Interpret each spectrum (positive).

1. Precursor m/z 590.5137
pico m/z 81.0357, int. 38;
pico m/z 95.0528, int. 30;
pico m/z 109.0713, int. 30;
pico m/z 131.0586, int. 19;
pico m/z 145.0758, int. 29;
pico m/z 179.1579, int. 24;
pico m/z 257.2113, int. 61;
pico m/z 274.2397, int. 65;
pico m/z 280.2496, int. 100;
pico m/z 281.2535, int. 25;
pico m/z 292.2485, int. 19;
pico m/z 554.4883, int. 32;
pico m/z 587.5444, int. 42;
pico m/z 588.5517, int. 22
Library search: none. Formula: undetermined. Eluted at 604 s.

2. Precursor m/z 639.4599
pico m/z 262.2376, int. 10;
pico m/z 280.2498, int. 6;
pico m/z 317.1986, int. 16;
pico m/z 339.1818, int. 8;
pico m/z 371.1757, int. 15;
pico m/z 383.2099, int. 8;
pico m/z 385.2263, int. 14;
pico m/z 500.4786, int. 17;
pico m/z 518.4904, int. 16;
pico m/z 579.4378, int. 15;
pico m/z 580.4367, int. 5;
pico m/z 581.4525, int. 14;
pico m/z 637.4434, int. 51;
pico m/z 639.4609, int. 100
Tentative composition C38H64NaO6+. Another ion of the same compound would help confirm this. Eluted at 598 s.

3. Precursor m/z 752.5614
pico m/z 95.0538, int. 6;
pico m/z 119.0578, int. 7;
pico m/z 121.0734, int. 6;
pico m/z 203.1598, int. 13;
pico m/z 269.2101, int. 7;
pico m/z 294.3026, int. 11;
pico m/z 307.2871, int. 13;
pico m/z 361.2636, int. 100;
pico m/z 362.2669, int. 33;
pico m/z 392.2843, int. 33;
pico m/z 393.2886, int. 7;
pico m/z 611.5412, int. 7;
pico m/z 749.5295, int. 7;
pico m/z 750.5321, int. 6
Tentative composition C43H79NO7P+. A better scan would help confirm this. Eluted at 604 s.

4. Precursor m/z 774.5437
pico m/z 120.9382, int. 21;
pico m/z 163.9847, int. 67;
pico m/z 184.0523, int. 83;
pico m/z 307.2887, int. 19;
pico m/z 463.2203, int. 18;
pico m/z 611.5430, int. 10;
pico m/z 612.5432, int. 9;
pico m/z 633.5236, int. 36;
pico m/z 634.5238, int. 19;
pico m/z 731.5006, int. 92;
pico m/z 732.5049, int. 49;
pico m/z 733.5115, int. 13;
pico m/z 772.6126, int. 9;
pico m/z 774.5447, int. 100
Tentatively the lipid PE O-38:5 (C43H78NO7P, [M+Na]+). Another ion of the same compound would help confirm this. Eluted at 606 s.
Fragment ions: 774.5447: C43H78NNaO7P+ precursor | 733.5115: C41H75NaO7P+ | 732.5049: C41H74NaO7P+• | 731.5006: C41H73NaO7P+ | 463.2203: C23H37NaO6P+

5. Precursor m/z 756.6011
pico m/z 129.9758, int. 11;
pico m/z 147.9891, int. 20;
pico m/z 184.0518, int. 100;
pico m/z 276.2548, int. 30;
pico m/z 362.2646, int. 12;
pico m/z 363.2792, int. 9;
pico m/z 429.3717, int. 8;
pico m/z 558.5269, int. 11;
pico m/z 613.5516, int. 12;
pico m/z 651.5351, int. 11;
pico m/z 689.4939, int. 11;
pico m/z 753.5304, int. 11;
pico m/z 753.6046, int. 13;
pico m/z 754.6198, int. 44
Tentative composition C43H82NO9+. A better scan would help confirm this. Eluted at 595 s.

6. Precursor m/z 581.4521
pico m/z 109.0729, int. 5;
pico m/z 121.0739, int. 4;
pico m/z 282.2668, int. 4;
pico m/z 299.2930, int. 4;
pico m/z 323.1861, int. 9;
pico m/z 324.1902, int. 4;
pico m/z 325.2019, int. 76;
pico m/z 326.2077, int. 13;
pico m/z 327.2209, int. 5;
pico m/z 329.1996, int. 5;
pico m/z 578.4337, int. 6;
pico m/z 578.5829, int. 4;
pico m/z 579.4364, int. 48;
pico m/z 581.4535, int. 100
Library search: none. Candidate ion formulas, none certain: C33H61N2O6+, score 0.23. Eluted at 598 s.

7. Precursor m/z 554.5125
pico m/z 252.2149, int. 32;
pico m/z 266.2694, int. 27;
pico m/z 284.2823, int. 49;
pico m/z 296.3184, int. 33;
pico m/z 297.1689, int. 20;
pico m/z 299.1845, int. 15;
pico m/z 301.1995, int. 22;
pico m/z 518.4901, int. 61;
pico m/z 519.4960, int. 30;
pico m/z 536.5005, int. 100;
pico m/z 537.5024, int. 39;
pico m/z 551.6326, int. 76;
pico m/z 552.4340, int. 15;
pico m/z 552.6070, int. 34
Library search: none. Formula: undetermined. Precursor loses H2O to 536.5005, 2 H2O to 518.4901. Eluted at 613 s.

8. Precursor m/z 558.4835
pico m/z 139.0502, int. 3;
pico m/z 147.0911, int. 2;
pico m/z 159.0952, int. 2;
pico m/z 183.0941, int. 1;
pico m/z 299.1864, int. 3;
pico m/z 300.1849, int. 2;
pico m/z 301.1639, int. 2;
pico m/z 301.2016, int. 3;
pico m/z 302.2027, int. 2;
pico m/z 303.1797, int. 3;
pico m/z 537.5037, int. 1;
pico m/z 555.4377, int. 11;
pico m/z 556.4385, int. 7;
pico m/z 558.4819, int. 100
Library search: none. Formula: undetermined. By mass alone: 139.0502 C6H7N2O2+. Eluted at 615 s.

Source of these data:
Source: Sarcophyton glaucum
MS platform: maXis
Preparation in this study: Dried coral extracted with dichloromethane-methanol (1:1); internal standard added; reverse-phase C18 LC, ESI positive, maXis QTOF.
Material: soft coral tissue, dried
Latitude and longitude as deposited: 7.54 N, 134.47 E
Method: C18 reverse phase, ESI positive, maXis
Genotype: clade D
Extract: dichloromethane-methanol (1:1)
Dataset: Sarcophyton coral samples from Palau
